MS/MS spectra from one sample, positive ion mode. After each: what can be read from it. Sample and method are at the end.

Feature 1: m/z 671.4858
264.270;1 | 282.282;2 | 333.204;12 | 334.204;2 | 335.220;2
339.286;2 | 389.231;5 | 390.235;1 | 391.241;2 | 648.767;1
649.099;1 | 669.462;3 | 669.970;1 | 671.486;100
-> Likely formula C39H68O7 ([M+Na]+, ion C39H68NaO7+). A better scan would help confirm this. (p = 0.86). Observed at 602 s.
Peaks:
- 671.486 C39H68NaO7+ (precursor)
- 389.231 C21H34NaO5+
- 335.220 C18H32NaO4+
- 333.204 C18H30NaO4+

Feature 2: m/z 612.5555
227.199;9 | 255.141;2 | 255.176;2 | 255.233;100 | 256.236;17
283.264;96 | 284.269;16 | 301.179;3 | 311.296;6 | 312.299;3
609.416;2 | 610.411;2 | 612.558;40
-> Tentative formulas, best first: C37H74NO5+ 0.58. Under C37H74NO5+: fragment formulas: 311.296 C20H39O2+, 283.264 C18H35O2+, 255.233 C16H31O2+. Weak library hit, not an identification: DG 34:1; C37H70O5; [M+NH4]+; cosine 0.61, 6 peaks. Observed at 603 s.

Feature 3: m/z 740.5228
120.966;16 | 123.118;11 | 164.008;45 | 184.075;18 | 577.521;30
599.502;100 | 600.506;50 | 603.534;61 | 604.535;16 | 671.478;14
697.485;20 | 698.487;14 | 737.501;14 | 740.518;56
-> Losses from the precursor: C2H8NO4P to 599.502. Low-mass fragments fit 123.118 C9H15+. No confident formula. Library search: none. Observed at 603 s.

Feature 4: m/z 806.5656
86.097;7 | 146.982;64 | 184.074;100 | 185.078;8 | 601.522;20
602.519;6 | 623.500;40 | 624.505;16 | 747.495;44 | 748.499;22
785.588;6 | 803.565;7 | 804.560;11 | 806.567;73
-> Ion formula probably C44H82NNaO8P+. Likely class: Glycerophospholipids. (p = 0.74). Observed at 605 s.
Peaks:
- 806.567 C44H82NNaO8P+ (precursor)
- 747.495 C41H73NaO8P+ (loss of C3H9N)
- 601.522 C39H69O4+
- 146.982 C2H5NaO4P+
- 86.097 C5H12N+

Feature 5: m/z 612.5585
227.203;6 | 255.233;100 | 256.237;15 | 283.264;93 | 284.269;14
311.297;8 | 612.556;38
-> Tentative formulas, best first: C37H74NO5+ 0.60. Under C37H74NO5+: assigned ions: 283.264 C18H35O2+, 255.233 C16H31O2+. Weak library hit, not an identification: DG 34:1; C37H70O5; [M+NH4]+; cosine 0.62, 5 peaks. Observed at 605 s.

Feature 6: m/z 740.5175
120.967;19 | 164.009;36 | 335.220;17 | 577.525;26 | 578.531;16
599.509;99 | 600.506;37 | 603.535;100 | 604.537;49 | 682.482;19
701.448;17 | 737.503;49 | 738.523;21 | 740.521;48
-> Ion formula probably C39H76NNaO8P+. This ion alone may not settle the call. Observed at 610 s.

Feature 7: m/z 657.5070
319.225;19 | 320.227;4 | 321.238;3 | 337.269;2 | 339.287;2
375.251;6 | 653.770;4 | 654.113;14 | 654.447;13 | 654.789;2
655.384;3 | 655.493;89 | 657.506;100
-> Composition C39H70NaO6+; not identified further. Observed at 613 s.

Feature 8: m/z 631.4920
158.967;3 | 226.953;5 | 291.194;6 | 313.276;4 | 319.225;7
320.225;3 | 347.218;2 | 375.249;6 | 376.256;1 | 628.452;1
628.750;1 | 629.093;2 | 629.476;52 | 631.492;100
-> Composition C37H68NaO6+; not identified further. Observed at 614 s.

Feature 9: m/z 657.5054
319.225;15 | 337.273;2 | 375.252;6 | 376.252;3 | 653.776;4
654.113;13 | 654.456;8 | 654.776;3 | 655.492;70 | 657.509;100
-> Composition C39H70NaO6+; not identified further. Observed at 614 s.

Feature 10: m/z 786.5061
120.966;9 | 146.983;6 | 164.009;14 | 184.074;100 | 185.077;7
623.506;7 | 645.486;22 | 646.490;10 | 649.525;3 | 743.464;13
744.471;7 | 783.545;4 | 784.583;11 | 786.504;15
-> Ion formula probably C43H74NNaO8P+. Likely class: Glycerophospholipids. (p = 0.52). Observed at 615 s.
Peaks:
- 786.504 C43H74NNaO8P+ (precursor)
- 743.464 C41H69NaO8P+ (loss of C2H5N)
- 645.486 C41H66NaO4+
- 623.506 C41H67O4+
- 164.009 C2H8NNaO4P+
- 146.983 C2H5NaO4P+

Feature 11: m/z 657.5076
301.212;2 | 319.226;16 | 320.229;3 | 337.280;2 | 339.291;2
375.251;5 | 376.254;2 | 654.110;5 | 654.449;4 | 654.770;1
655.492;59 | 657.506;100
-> Composition C39H70NaO6+; not identified further. Observed at 616 s.

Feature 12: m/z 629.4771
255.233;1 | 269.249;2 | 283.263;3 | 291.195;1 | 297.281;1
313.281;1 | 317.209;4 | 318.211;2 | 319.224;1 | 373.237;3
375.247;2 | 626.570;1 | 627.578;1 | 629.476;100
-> Ion formula probably C37H66NaO6+. A better scan would help confirm this. (p = 0.72). Observed at 618 s.
Peaks:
- 629.476 C37H66NaO6+ (precursor)
- 373.237 C21H34NaO4+
- 319.224 C18H32NaO3+
- 317.209 C18H30NaO3+
- 297.281 C19H37O2+
- 291.195 C16H28NaO3+
- 283.263 C18H35O2+
- 269.249 C17H33O2+
- 255.233 C16H31O2+

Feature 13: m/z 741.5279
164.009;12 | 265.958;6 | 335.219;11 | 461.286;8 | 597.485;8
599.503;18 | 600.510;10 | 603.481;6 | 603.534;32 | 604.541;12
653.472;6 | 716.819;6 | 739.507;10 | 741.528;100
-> Losses from the precursor: C2H8NO4P to 600.510. No confident formula. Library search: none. Observed at 618 s.

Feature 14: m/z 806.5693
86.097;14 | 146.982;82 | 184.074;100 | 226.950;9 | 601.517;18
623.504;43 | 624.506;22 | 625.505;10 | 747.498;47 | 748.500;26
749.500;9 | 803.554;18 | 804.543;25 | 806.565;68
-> Losses from the precursor: C3H9N to 747.498. Low-mass fragments fit 86.097 C5H12N+. No confident formula. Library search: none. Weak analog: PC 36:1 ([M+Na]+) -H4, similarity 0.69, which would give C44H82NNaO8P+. Observed at 618 s.

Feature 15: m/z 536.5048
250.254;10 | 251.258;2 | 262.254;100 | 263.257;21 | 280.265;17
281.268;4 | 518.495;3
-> Tentatively the lipid Cer 34:2;O2 (C34H65NO3, [M+H]+). (p = 0.54). Observed at 621 s.
Peaks:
- 280.265 C18H34NO+
- 262.254 C18H32N+
- 250.254 C17H32N+

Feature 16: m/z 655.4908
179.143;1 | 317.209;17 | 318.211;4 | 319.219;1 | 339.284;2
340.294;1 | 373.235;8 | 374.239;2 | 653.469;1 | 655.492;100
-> Ion formula probably C39H68NaO6+. Observed at 624 s.
Peaks:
- 655.492 C39H68NaO6+ (precursor)
- 373.235 C21H34NaO4+
- 317.209 C18H30NaO3+

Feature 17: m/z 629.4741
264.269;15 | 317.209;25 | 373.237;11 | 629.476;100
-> Ion formula probably C37H66NaO6+. A better scan would help confirm this. (p = 0.59). Observed at 629 s.
Peaks:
- 629.476 C37H66NaO6+ (precursor)
- 373.237 C21H34NaO4+
- 317.209 C18H30NaO3+

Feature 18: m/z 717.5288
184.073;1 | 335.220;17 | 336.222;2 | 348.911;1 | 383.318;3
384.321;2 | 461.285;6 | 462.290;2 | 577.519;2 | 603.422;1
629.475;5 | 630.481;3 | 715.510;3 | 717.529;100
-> Likely formula C41H74O8 ([M+Na]+, ion C41H74NaO8+). (p = 0.75). Observed at 635 s.
Peaks:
- 717.529 C41H74NaO8+ (precursor)
- 629.475 C37H66NaO6+ (loss of C4H8O2)
- 603.422 C34H60NaO7+
- 383.318 C23H43O4+
- 335.220 C18H32NaO4+

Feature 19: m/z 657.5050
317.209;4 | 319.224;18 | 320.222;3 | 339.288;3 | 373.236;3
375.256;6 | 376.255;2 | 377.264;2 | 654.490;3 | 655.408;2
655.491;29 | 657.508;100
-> Composition C39H70NaO6+; not identified further. Observed at 637 s.

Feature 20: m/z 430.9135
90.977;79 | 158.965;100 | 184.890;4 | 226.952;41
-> Reads as inorganic or metal-containing ion. (p = 0.80). Observed at 639 s.

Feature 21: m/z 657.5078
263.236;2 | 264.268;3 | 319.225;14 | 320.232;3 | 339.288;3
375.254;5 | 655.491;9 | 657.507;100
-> Ion formula probably C39H70NaO6+. Observed at 639 s.
Peaks:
- 657.507 C39H70NaO6+ (precursor)
- 375.254 C23H35O4+
- 339.288 C19H40NaO3+
- 319.225 C18H32NaO3+
- 263.236 C16H32NaO+

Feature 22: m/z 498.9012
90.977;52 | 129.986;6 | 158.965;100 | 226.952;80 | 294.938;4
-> Likely salt cluster ion: C7H3O10F6Na6+. (p = 0.96). Observed at 641 s.

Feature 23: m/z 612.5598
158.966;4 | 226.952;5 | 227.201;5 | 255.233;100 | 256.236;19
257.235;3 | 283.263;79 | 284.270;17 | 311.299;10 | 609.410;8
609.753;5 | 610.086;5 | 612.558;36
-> Tentative formulas, best first: C37H74NO5+ 0.20. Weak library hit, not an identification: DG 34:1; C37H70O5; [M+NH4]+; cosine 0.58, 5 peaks. Observed at 641 s.

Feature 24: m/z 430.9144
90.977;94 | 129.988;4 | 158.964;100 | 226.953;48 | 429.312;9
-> Likely salt cluster ion: C6H6O12Na7+. (p = 0.84). Observed at 644 s.

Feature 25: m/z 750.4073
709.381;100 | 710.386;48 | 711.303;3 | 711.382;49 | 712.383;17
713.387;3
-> Tentative formulas, best first: C39H60NO13+ 0.38. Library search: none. Observed at 644 s.

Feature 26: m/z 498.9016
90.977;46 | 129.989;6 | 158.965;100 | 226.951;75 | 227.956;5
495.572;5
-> Likely salt cluster ion: C7H3O10F6Na6+. (p = 0.96). Observed at 647 s.

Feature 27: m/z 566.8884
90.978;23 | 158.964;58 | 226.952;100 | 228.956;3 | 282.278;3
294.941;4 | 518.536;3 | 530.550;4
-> Reads as inorganic or metal-containing ion. (p = 0.80). Observed at 648 s.

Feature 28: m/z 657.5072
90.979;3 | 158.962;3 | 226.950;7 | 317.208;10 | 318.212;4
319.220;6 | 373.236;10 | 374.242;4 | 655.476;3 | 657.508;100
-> Ion formula probably C39H70NaO6+. Observed at 649 s.

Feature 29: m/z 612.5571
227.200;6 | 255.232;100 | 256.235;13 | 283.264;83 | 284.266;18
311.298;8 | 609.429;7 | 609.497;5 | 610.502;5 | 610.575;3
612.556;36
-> Tentative formulas, best first: C37H74NO5+ 0.38. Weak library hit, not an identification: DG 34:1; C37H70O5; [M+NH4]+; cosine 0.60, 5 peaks. Observed at 649 s.

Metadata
Sample origin: Mus musculus
Mass spectrometer: impact
Preparation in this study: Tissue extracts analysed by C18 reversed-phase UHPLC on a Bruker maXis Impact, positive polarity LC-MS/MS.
Material: uterus
Method: C18 RP-UHPLC positive maXis Impact
